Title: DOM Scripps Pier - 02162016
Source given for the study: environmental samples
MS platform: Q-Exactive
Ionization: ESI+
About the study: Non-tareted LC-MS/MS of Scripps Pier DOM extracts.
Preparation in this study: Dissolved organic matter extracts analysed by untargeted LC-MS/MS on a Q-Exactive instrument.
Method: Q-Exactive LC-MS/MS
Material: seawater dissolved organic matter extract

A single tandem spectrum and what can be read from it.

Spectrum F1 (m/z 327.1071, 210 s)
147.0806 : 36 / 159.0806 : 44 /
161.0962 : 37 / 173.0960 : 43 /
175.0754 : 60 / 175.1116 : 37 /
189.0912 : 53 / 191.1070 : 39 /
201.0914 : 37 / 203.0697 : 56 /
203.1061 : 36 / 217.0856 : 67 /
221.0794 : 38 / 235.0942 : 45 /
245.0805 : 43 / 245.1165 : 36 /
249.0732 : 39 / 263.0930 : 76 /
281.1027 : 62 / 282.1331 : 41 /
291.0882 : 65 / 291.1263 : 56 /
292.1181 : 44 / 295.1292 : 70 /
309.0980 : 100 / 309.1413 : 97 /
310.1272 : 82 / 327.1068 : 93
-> Likely formula C15H18O8 ([M+H]+, ion C15H19O8+).
